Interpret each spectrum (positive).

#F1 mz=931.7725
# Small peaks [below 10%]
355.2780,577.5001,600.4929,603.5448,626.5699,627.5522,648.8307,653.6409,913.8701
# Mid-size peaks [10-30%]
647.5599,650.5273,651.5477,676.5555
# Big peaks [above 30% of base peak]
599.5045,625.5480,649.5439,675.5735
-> Likely formula C59H104O6 ([M+Na]+, ion C59H104NaO6+). Class: Glycerolipids. This scan alone may not settle the call. RT = 1680 s.
Annotated peaks: 649.5439: C40H73O6+ | 577.5001: C40H65O2+

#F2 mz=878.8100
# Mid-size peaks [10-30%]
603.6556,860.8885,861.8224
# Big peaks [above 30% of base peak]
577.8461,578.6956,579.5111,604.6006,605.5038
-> Tentative composition C55H106NO6+. The selected precursor is its M+2 isotope peak. RT = 1688 s

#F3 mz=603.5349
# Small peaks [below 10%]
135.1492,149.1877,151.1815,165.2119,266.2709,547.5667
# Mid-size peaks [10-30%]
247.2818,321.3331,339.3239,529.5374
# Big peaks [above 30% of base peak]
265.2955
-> Tentative composition C39H71O4+. Some main peaks are unassigned, so the spectrum may be mixed. RT = 1689 s

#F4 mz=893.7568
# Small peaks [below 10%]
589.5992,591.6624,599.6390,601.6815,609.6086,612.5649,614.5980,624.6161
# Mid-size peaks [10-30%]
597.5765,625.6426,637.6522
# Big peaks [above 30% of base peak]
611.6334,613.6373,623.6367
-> Likely formula C56H102O6 ([M+Na]+, ion C56H102NaO6+). Class: Glycerolipids. This scan alone may not settle the call. RT = 1682 s.
Annotated peaks: 637.6522: C42H85O3+ | 623.6367: C41H83O3+ | 611.6334: C40H83O3+

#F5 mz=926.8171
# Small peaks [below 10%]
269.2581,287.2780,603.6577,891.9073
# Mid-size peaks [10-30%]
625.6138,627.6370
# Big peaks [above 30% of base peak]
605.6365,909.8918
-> Tentative composition C59H108NO6+. This scan alone may not settle the call. RT = 1688 s

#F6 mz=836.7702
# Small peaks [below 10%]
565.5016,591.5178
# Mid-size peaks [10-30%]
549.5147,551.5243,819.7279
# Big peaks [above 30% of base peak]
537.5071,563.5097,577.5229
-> Ion formula C52H102NO6+; adduct and structure open. RT = 1676 s

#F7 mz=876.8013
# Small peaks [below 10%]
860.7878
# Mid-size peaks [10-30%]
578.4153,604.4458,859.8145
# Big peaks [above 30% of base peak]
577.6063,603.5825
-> Tentative composition C55H106NO6+. This scan alone may not settle the call. Some main peaks are unassigned, so the spectrum may be mixed. RT = 1686 s

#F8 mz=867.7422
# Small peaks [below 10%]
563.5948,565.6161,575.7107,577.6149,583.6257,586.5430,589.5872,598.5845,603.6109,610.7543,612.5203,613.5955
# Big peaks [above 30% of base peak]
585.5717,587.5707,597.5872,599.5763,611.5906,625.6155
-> Ion formula C54H100NaO6+; adduct and structure open. This scan alone may not settle the call. RT = 1683 s

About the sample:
Acquired on: LTQ Velos ETD
Run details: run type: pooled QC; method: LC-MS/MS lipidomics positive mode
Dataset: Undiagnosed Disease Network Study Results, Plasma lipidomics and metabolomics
